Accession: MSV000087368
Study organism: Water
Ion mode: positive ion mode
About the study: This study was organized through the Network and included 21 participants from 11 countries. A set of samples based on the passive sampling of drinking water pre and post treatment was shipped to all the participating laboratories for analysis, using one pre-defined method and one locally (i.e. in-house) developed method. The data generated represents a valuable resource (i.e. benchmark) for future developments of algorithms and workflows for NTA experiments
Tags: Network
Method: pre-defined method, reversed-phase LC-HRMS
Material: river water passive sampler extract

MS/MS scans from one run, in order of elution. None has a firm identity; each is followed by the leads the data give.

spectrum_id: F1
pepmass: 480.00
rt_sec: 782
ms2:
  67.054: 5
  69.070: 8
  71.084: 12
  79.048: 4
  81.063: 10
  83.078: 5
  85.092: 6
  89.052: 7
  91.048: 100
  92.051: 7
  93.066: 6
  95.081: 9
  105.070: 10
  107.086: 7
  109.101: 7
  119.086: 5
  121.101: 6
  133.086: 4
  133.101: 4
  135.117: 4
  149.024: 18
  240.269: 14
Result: By mass alone: 121.101 C9H13+, 119.086 C9H11+, 109.101 C8H13+, 107.086 C8H11+, 105.070 C8H9+, 69.070 C5H9+.

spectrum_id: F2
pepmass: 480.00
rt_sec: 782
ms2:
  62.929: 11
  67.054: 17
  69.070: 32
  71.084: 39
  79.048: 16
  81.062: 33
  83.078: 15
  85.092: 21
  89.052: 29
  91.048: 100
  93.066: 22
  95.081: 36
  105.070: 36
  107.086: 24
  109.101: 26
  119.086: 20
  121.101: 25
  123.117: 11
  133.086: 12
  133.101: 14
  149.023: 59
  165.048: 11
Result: By mass alone: 133.101 C10H13+, 133.086 C6H13O3+, 123.117 C9H15+, 121.101 C9H13+, 119.086 C9H11+, 109.101 C8H13+, 107.086 C8H11+, 105.070 C8H9+, 69.070 C5H9+, 67.054 C5H7+.

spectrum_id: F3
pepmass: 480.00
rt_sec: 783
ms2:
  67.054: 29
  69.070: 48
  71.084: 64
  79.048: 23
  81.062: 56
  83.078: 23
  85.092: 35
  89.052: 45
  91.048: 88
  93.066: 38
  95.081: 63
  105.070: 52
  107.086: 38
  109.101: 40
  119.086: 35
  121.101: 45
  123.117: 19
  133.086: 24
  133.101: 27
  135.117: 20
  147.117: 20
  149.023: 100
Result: By mass alone: 147.117 C11H15+, 135.117 C10H15+, 133.101 C10H13+, 133.086 C6H13O3+, 123.117 C9H15+, 121.101 C9H13+, 119.086 C9H11+, 109.101 C8H13+, 107.086 C8H11+, 105.070 C8H9+, 69.070 C5H9+, 67.054 C5H7+. Possible markers: 133.086 (polyethylene glycol unit).

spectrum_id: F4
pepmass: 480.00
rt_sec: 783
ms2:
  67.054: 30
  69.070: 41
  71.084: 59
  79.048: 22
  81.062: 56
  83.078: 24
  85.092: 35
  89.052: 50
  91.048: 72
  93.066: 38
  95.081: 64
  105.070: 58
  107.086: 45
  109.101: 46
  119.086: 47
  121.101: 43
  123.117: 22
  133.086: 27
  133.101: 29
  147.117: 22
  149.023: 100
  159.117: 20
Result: By mass alone: 159.117 C12H15+, 147.117 C11H15+, 133.101 C10H13+, 133.086 C6H13O3+, 123.117 C9H15+, 121.101 C9H13+, 119.086 C9H11+, 109.101 C8H13+, 107.086 C8H11+, 105.070 C8H9+, 69.070 C5H9+, 67.054 C5H7+. Possible markers: 133.086 (polyethylene glycol unit).

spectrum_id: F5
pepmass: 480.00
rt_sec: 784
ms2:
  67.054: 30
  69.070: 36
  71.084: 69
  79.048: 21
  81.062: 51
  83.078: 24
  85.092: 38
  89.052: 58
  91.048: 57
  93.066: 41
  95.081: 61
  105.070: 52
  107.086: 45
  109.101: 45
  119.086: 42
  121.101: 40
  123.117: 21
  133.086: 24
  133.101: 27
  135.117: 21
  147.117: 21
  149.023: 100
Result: By mass alone: 147.117 C11H15+, 135.117 C10H15+, 133.101 C10H13+, 133.086 C6H13O3+, 123.117 C9H15+, 121.101 C9H13+, 119.086 C9H11+, 109.101 C8H13+, 107.086 C8H11+, 105.070 C8H9+, 69.070 C5H9+, 67.054 C5H7+. Possible markers: 133.086 (polyethylene glycol unit).

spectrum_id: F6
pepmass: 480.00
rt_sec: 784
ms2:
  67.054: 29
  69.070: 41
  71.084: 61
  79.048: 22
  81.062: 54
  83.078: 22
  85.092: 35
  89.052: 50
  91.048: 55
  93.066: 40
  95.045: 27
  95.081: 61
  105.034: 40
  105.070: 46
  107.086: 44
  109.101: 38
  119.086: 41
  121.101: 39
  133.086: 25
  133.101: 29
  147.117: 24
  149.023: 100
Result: By mass alone: 147.117 C11H15+, 133.101 C10H13+, 133.086 C6H13O3+, 121.101 C9H13+, 119.086 C9H11+, 109.101 C8H13+, 107.086 C8H11+, 105.070 C8H9+, 69.070 C5H9+, 67.054 C5H7+. Possible markers: 133.086 (polyethylene glycol unit).

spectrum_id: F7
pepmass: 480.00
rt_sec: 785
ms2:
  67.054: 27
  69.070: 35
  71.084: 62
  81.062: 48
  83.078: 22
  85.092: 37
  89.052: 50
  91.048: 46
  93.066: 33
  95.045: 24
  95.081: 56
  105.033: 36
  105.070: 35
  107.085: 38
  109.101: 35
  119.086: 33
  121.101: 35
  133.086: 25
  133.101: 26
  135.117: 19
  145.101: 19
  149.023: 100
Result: By mass alone: 145.101 C11H13+, 135.117 C10H15+, 133.101 C10H13+, 133.086 C6H13O3+, 121.101 C9H13+, 119.086 C9H11+, 109.101 C8H13+, 107.085 C8H11+, 105.070 C8H9+, 69.070 C5H9+, 67.054 C5H7+. Possible markers: 133.086 (polyethylene glycol unit).

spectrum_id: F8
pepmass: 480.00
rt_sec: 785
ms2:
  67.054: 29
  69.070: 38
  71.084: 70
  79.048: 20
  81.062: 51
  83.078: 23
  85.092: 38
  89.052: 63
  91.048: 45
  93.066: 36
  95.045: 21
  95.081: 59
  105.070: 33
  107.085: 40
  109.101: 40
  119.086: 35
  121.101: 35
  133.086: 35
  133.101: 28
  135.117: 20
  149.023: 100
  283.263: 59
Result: By mass alone: 135.117 C10H15+, 133.101 C10H13+, 133.086 C6H13O3+, 121.101 C9H13+, 119.086 C9H11+, 109.101 C8H13+, 107.085 C8H11+, 105.070 C8H9+, 69.070 C5H9+, 67.054 C5H7+. Possible markers: 133.086 (polyethylene glycol unit).

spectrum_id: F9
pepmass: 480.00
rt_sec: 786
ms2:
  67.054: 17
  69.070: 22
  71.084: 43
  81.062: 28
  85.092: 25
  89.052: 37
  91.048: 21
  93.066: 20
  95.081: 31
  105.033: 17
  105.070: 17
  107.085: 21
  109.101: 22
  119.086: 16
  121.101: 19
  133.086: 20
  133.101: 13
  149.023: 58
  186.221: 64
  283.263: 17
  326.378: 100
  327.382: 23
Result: By mass alone: 133.101 C10H13+, 133.086 C6H13O3+, 121.101 C9H13+, 119.086 C9H11+, 109.101 C8H13+, 107.085 C8H11+, 105.070 C8H9+, 69.070 C5H9+, 67.054 C5H7+. Possible markers: 133.086 (polyethylene glycol unit).

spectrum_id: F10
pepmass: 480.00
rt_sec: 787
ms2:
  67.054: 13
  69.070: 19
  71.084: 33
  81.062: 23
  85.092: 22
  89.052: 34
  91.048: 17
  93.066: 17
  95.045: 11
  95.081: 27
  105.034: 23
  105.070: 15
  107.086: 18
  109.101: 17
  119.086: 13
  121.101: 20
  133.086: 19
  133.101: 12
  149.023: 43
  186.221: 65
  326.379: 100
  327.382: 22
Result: By mass alone: 133.101 C10H13+, 133.086 C6H13O3+, 121.101 C9H13+, 119.086 C9H11+, 109.101 C8H13+, 107.086 C8H11+, 105.070 C8H9+, 69.070 C5H9+, 67.054 C5H7+. Possible markers: 133.086 (polyethylene glycol unit).

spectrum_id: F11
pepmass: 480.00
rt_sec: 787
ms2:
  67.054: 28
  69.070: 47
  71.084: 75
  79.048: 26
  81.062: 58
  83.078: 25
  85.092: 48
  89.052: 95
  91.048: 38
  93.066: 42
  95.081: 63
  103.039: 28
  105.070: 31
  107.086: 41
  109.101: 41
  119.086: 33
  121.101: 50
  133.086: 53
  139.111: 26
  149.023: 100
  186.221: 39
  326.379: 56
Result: By mass alone: 139.111 C9H15O+, 133.086 C6H13O3+, 121.101 C9H13+, 119.086 C9H11+, 109.101 C8H13+, 107.086 C8H11+, 105.070 C8H9+, 103.039 C4H7O3+, 69.070 C5H9+, 67.054 C5H7+. Possible markers: 133.086 (polyethylene glycol unit).

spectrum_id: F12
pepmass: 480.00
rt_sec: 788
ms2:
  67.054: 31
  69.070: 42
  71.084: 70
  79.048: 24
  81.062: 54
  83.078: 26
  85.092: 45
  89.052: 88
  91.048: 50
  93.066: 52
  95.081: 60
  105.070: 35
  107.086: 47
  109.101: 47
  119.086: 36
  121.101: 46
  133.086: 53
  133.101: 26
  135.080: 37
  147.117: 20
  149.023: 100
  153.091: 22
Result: By mass alone: 147.117 C11H15+, 135.080 C9H11O+, 133.101 C10H13+, 133.086 C6H13O3+, 121.101 C9H13+, 119.086 C9H11+, 109.101 C8H13+, 107.086 C8H11+, 105.070 C8H9+, 69.070 C5H9+, 67.054 C5H7+. Possible markers: 133.086 (polyethylene glycol unit).

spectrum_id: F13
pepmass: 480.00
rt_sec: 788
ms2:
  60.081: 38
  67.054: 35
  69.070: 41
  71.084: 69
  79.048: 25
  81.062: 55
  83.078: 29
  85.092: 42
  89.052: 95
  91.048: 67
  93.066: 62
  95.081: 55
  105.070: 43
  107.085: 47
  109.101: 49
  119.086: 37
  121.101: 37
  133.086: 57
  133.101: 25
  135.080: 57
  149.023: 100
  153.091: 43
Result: By mass alone: 135.080 C9H11O+, 133.101 C10H13+, 133.086 C6H13O3+, 121.101 C9H13+, 119.086 C9H11+, 109.101 C8H13+, 107.085 C8H11+, 105.070 C8H9+, 69.070 C5H9+, 67.054 C5H7+, 60.081 C3H10N+. Possible markers: 133.086 (polyethylene glycol unit).

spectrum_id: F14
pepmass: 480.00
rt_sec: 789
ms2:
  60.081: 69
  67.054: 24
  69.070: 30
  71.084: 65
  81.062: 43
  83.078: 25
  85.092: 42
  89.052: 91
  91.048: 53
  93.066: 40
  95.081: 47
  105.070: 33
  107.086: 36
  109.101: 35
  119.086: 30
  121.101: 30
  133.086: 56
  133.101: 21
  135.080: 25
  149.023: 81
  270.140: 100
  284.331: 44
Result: By mass alone: 135.080 C9H11O+, 133.101 C10H13+, 133.086 C6H13O3+, 121.101 C9H13+, 119.086 C9H11+, 109.101 C8H13+, 107.086 C8H11+, 105.070 C8H9+, 69.070 C5H9+, 67.054 C5H7+, 60.081 C3H10N+. Possible markers: 133.086 (polyethylene glycol unit).

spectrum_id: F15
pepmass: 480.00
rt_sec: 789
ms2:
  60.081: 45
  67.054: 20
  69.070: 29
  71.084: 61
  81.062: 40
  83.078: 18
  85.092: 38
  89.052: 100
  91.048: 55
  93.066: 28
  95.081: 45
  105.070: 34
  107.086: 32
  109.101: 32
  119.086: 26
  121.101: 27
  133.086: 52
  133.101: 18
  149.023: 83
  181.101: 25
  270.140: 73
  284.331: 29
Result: By mass alone: 133.101 C10H13+, 133.086 C6H13O3+, 121.101 C9H13+, 119.086 C9H11+, 109.101 C8H13+, 107.086 C8H11+, 105.070 C8H9+, 69.070 C5H9+, 67.054 C5H7+, 60.081 C3H10N+. Possible markers: 133.086 (polyethylene glycol unit).

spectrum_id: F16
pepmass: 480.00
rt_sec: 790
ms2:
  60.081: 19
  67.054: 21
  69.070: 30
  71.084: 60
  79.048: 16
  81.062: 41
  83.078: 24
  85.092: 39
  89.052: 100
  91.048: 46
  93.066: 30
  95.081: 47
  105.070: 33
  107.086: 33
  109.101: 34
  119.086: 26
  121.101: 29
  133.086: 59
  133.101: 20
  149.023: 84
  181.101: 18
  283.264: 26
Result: By mass alone: 133.101 C10H13+, 133.086 C6H13O3+, 121.101 C9H13+, 119.086 C9H11+, 109.101 C8H13+, 107.086 C8H11+, 105.070 C8H9+, 69.070 C5H9+, 67.054 C5H7+, 60.081 C3H10N+. Possible markers: 133.086 (polyethylene glycol unit).

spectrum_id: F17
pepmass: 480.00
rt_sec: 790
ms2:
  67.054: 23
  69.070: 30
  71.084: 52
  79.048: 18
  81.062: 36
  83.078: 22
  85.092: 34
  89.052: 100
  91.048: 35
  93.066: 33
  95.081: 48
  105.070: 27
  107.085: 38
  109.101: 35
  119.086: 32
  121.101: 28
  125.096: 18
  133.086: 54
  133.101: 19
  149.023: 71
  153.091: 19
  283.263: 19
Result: By mass alone: 133.101 C10H13+, 133.086 C6H13O3+, 125.096 C8H13O+, 121.101 C9H13+, 119.086 C9H11+, 109.101 C8H13+, 107.085 C8H11+, 105.070 C8H9+, 69.070 C5H9+, 67.054 C5H7+. Possible markers: 133.086 (polyethylene glycol unit).

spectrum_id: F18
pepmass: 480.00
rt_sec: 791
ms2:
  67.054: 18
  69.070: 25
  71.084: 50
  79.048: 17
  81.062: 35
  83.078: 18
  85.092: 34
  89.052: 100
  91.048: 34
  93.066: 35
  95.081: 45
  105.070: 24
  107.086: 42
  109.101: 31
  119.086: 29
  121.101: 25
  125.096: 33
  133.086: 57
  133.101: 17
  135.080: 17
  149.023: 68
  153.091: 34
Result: By mass alone: 135.080 C9H11O+, 133.101 C10H13+, 133.086 C6H13O3+, 125.096 C8H13O+, 121.101 C9H13+, 119.086 C9H11+, 109.101 C8H13+, 107.086 C8H11+, 105.070 C8H9+, 69.070 C5H9+, 67.054 C5H7+. Possible markers: 133.086 (polyethylene glycol unit).

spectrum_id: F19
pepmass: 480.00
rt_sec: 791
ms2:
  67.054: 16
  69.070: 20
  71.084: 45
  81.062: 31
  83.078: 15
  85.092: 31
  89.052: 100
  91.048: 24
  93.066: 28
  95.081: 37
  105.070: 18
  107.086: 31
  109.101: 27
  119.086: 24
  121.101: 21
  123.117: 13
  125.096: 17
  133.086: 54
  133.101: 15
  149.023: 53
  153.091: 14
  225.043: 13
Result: By mass alone: 133.101 C10H13+, 133.086 C6H13O3+, 125.096 C8H13O+, 123.117 C9H15+, 121.101 C9H13+, 119.086 C9H11+, 109.101 C8H13+, 107.086 C8H11+, 105.070 C8H9+, 69.070 C5H9+, 67.054 C5H7+. Possible markers: 133.086 (polyethylene glycol unit).

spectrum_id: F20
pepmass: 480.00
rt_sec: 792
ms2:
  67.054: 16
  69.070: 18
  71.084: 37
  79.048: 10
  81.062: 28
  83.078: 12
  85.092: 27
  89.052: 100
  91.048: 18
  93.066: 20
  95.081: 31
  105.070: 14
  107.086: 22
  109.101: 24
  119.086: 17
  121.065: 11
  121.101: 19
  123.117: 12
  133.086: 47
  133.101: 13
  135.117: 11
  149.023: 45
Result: By mass alone: 135.117 C10H15+, 133.101 C10H13+, 133.086 C6H13O3+, 123.117 C9H15+, 121.101 C9H13+, 121.065 C8H9O+, 119.086 C9H11+, 109.101 C8H13+, 107.086 C8H11+, 105.070 C8H9+, 69.070 C5H9+, 67.054 C5H7+. Possible markers: 133.086 (polyethylene glycol unit).

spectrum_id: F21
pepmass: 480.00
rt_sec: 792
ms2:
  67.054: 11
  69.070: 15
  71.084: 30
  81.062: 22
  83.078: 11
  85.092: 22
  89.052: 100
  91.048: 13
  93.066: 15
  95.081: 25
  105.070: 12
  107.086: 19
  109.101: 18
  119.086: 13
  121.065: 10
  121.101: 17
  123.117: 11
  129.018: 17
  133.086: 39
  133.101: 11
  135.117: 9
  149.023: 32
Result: By mass alone: 135.117 C10H15+, 133.101 C10H13+, 133.086 C6H13O3+, 129.018 C5H5O4+, 123.117 C9H15+, 121.101 C9H13+, 121.065 C8H9O+, 119.086 C9H11+, 109.101 C8H13+, 107.086 C8H11+, 105.070 C8H9+, 69.070 C5H9+, 67.054 C5H7+. Possible markers: 133.086 (polyethylene glycol unit).

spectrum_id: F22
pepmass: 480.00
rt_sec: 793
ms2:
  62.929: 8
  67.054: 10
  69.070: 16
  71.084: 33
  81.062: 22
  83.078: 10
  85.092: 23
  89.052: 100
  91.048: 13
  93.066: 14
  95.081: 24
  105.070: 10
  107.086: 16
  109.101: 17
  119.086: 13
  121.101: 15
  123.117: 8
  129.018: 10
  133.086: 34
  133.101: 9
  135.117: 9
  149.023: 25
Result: By mass alone: 135.117 C10H15+, 133.101 C10H13+, 133.086 C6H13O3+, 129.018 C5H5O4+, 123.117 C9H15+, 121.101 C9H13+, 119.086 C9H11+, 109.101 C8H13+, 107.086 C8H11+, 105.070 C8H9+, 69.070 C5H9+, 67.054 C5H7+. Possible markers: 133.086 (polyethylene glycol unit).
